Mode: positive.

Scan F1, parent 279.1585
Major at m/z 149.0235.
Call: C16H23O4+; most likely C16H22O4 as [M+H]+. No structure assigned. Retention time: 24.7 min.
Annotated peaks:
149.0235 C8H5O3+
Ranked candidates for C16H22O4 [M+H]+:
Dibutyl phthalate, CCCCOC(=O)c1ccccc1C(=O)OCCCC: 27%
Diisobutyl phthalate, CC(C)COC(=O)c1ccccc1C(=O)OCC(C)C: 5%
Octyl hydrogen phthalate, CCCCCCCCOC(=O)c1ccccc1C(=O)O: 5%
something else: 63%

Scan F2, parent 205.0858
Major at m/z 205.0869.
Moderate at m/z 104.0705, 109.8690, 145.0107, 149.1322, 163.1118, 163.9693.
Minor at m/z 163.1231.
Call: Best ion formula, uncertain: C12H13O3+. Retention time: 25.4 min.

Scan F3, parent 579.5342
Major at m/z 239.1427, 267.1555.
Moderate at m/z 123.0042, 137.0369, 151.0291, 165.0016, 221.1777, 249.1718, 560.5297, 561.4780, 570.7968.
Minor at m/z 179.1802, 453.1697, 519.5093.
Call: The ion is C37H71O4+. This scan alone may not settle the call. Retention time: 24.1 min.

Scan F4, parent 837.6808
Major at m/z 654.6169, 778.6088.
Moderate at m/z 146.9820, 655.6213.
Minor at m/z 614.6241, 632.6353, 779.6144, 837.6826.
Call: Likely the lipid SM 42:1;O2 (C47H95N2O6P, [M+Na]+). Retention time: 24.5 min.
Annotated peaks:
146.9820 C2H5NaO4P+
778.6088 C44H86NNaO6P+ (loss of C3H9N)
837.6826 C47H95N2NaO6P+ precursor

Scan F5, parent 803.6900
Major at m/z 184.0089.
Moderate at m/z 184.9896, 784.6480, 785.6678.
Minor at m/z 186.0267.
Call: Best ion formula, uncertain: C46H94N2O6P+. What was isolated is the M+2 isotope of that ion. Retention time: 24.1 min.

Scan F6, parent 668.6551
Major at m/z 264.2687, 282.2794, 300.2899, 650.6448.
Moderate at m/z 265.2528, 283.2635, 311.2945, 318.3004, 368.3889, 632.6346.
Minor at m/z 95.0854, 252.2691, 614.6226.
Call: Likely the lipid Cer 42:0;O3 (C42H85NO4, [M+H]+). Retention time: 24.8 min.
Annotated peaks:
252.2691 C17H34N+
264.2687 C18H34N+
265.2528 C18H33O+
282.2794 C18H36NO+
283.2635 C18H35O2+
300.2899 C18H38NO2+
311.2945 C20H39O2+
318.3004 C18H40NO3+
368.3889 C24H50NO+
632.6346 C42H82NO2+ (loss of 2 H2O)
650.6448 C42H84NO3+ (loss of H2O)

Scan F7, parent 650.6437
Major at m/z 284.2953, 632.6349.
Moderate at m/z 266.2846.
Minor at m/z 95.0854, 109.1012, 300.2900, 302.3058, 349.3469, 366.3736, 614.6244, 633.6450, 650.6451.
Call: Tentatively the lipid Cer 42:1;O2 (C42H83NO3, [M+H]+). Retention time: 24.6 min.
Annotated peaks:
266.2846 C18H36N+
284.2953 C18H38NO+
302.3058 C18H40NO2+
614.6244 C42H80NO+ (loss of 2 H2O)
632.6349 C42H82NO2+ (loss of H2O)
650.6451 C42H84NO3+ precursor

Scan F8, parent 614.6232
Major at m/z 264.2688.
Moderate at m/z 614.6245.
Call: Tentatively the lipid Cer 42:1;O2 (C42H83NO3, [M+H-2H2O]+). Retention time: 25.2 min.
Annotated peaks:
264.2688 C18H34N+
614.6245 C42H80NO+ precursor

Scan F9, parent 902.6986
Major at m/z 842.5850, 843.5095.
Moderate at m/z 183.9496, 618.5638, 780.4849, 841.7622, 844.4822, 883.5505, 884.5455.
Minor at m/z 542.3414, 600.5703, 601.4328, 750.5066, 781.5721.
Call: Best ion formula, uncertain: C54H97NO7P+. This scan alone may not settle the call. Much of the strong signal is not assigned to this ion. Retention time: 23.9 min.

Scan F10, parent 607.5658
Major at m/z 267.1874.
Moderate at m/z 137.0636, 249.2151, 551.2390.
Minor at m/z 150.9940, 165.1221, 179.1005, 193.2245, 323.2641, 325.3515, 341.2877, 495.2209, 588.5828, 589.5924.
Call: The ion is C39H75O4+. This scan alone may not settle the call. Retention time: 24.9 min.

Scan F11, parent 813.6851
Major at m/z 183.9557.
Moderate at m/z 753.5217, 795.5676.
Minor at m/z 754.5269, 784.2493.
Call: Best ion formula, uncertain: C47H94N2O6P+. This scan alone may not settle the call. Retention time: 23.8 min.

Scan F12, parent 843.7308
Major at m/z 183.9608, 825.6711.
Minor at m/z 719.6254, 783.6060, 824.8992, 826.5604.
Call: The ion is C49H100N2O6P+. This scan alone may not settle the call. Much of the strong signal is not assigned to this ion. Retention time: 25.4 min.

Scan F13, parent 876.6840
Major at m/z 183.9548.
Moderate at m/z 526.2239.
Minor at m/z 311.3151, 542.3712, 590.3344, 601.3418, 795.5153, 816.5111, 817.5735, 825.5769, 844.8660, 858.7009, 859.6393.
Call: Best ion formula, uncertain: C52H95NO7P+. This scan alone may not settle the call. Retention time: 23.8 min.

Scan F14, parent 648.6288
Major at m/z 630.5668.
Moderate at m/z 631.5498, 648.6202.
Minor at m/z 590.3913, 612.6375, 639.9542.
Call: The ion is C42H82NO3+. This scan alone may not settle the call. Much of the strong signal is not assigned to this ion. Retention time: 24.4 min.

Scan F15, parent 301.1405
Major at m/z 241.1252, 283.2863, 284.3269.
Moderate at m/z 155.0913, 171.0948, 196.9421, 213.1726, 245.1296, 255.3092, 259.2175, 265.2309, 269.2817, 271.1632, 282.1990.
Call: Best ion formula, uncertain: C16H22NaO4+. This scan alone may not settle the call. Much of the strong signal is not assigned to this ion. Retention time: 25.2 min.

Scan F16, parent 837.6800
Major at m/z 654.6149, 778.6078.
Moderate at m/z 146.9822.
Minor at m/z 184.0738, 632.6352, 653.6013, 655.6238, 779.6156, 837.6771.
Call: Likely the lipid SM 42:1;O2 (C47H95N2O6P, [M+Na]+). Retention time: 23.7 min.
Annotated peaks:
146.9822 C2H5NaO4P+
632.6352 C42H82NO2+
654.6149 C42H81NNaO2+
778.6078 C44H86NNaO6P+ (loss of C3H9N)
837.6771 C47H95N2NaO6P+ precursor

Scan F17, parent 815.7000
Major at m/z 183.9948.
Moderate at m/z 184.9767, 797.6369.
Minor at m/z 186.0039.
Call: The ion is C47H96N2O6P+. Retention time: 23.6 min.

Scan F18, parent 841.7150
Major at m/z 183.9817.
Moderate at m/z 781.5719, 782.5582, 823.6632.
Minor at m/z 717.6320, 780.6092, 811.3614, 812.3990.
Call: Best ion formula, uncertain: C49H98N2O6P+. This scan alone may not settle the call. Much of the strong signal is not assigned to this ion. Retention time: 24.3 min.

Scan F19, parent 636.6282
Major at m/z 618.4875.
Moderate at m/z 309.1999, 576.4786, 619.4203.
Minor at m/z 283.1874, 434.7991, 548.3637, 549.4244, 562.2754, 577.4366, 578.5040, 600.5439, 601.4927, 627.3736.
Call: Best ion formula, uncertain: C41H82NO3+. This scan alone may not settle the call. Much of the strong signal is not assigned to this ion. Retention time: 24.9 min.

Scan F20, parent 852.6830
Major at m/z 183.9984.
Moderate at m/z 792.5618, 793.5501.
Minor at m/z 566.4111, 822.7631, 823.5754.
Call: Best ion formula, uncertain: C50H95NO7P+. This scan alone may not settle the call. Retention time: 24.2 min.

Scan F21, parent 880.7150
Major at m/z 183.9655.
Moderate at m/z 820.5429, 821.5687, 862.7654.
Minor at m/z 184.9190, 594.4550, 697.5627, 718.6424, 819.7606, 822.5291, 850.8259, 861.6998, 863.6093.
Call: Best ion formula, uncertain: C52H99NO7P+. This scan alone may not settle the call. Retention time: 25.0 min.

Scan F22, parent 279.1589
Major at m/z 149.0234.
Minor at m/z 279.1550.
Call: C16H23O4+; most likely C16H22O4 as [M+H]+. No structure assigned. Retention time: 25.3 min.
Annotated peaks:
149.0234 C8H5O3+
Ranked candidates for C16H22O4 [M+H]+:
Dibutyl phthalate, CCCCOC(=O)c1ccccc1C(=O)OCCCC: 27%
Diisobutyl phthalate, CC(C)COC(=O)c1ccccc1C(=O)OCC(C)C: 5%
Octyl hydrogen phthalate, CCCCCCCCOC(=O)c1ccccc1C(=O)O: 5%
something else: 63%

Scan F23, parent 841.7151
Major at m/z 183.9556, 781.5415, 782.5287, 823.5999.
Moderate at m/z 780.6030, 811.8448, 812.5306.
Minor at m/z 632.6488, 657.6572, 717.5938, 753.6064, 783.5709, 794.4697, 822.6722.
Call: Best ion formula, uncertain: C49H98N2O6P+. This scan alone may not settle the call. Much of the strong signal is not assigned to this ion. Retention time: 24.6 min.

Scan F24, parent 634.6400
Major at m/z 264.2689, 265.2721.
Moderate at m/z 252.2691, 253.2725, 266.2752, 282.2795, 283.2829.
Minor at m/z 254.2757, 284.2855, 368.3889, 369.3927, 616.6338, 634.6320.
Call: Best ion formula, uncertain: C42H82NO2+. What was isolated is the M+2 isotope of that ion. Retention time: 25.2 min.

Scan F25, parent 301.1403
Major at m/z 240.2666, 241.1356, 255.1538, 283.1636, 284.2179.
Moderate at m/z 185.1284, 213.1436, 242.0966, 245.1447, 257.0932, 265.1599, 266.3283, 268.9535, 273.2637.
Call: Best ion formula, uncertain: C16H22NaO4+. This scan alone may not settle the call. Much of the strong signal is not assigned to this ion. Retention time: 24.8 min.

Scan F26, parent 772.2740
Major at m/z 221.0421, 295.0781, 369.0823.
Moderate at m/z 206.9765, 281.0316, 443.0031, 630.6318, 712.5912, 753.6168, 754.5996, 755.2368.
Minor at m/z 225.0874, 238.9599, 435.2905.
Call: Likely siloxane background ion. This scan alone may not settle the call. Retention time: 23.7 min.

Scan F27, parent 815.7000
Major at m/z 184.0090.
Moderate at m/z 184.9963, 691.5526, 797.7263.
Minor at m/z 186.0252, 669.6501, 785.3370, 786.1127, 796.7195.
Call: Best ion formula, uncertain: C47H96N2O6P+. Retention time: 24.0 min.

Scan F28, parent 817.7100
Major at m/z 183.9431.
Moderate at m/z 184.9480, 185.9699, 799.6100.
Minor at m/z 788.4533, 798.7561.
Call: Best ion formula, uncertain: C47H96N2O6P+. What was isolated is the M+2 isotope of that ion. Retention time: 23.6 min.

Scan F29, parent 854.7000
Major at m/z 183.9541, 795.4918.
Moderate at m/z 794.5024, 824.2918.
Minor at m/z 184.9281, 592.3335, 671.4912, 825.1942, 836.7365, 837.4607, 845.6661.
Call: Best ion formula, uncertain: C50H97NO7P+. This scan alone may not settle the call. Retention time: 24.2 min.

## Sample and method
Source: Homo sapiens
Acquired on: LTQ Velos ETD
This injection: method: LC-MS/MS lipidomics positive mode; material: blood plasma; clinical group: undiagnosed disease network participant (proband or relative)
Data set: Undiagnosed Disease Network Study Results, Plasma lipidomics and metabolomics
